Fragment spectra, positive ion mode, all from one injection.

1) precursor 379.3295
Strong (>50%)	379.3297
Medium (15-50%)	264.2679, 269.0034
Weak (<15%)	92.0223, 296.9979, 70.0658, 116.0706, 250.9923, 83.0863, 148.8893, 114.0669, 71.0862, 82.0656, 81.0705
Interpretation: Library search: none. Formula: undetermined. By mass alone: 116.0706 C5H10NO2+, 114.0669 C4H8N3O+, 83.0863 C6H11+, 82.0656 C5H8N+, 81.0705 C6H9+, 71.0862 C5H11+, 70.0658 C4H8N+. Commonly read as 70.0658 (proline immonium), though other structures fit. Eluted at 6.8 min.

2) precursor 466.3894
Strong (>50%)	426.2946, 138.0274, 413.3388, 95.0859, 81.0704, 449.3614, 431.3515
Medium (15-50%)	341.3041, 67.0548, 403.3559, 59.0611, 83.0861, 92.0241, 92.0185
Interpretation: Ion formula C28H52NO4+; adduct and structure open. This scan alone may not settle the call. Eluted at 6.8 min.

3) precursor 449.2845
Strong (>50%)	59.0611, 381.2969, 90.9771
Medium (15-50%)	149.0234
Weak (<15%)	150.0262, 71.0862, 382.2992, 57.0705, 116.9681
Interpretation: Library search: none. Formula: undetermined. By mass alone: 71.0862 C5H11+, 57.0705 C4H9+. Eluted at 7.0 min.

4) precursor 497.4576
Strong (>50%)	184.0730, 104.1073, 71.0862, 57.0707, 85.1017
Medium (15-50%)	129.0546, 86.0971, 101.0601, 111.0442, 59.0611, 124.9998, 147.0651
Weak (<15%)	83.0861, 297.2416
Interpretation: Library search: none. Formula: undetermined. By mass alone: 129.0546 C6H9O3+, 111.0442 C6H7O2+, 104.1073 C5H14NO+, 101.0601 C5H9O2+, 86.0971 C5H12N+, 85.1017 C6H13+, 83.0861 C6H11+, 71.0862 C5H11+. Commonly read as 104.1073 (choline), though other structures fit. Eluted at 6.9 min.

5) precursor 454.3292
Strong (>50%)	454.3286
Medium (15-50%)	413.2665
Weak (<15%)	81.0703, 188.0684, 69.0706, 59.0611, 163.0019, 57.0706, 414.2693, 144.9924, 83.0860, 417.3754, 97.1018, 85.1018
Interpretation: Ion formula C27H45NNaO3+; adduct and structure open. Another ion of the same compound would help confirm this. Eluted at 7.1 min.

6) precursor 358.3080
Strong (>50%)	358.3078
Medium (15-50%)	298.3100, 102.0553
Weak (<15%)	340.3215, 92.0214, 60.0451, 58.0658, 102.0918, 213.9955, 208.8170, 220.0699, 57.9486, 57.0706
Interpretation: Ion formula C22H41NNaO+; adduct and structure open. Another ion of the same compound would help confirm this. Eluted at 7.0 min.

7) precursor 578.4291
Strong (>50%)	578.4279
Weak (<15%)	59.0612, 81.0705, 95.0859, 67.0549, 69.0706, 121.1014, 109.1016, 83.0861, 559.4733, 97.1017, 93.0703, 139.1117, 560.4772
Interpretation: Ion C34H57N3NaO3+, likely [M+Na]+ of C34H57N3O3; structure open. Another ion of the same compound would help confirm this. Eluted at 7.0 min.
Peak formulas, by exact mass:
  578.4279 = C34H57N3NaO3+ precursor
  139.1117 = C9H15O+
  121.1014 = C9H13+
  109.1016 = C8H13+
  97.1017 = C7H13+
  95.0859 = C7H11+
  93.0703 = C7H9+
  83.0861 = C6H11+
  81.0705 = C6H9+
  69.0706 = C5H9+
  67.0549 = C5H7+
  59.0612 = C2H7N2+

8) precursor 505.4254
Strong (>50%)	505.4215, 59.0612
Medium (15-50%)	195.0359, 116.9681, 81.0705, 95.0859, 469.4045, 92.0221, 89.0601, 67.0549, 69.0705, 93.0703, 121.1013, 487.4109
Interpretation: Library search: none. Formula: undetermined. By mass alone: 121.1013 C9H13+, 95.0859 C7H11+, 93.0703 C7H9+, 89.0601 C4H9O2+, 81.0705 C6H9+, 69.0705 C5H9+, 67.0549 C5H7+. Commonly read as 89.0601 (polyethylene glycol unit), though other structures fit. Eluted at 6.8 min.

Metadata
Source: Homo sapiens
MS platform: Q-Exactive MS
Study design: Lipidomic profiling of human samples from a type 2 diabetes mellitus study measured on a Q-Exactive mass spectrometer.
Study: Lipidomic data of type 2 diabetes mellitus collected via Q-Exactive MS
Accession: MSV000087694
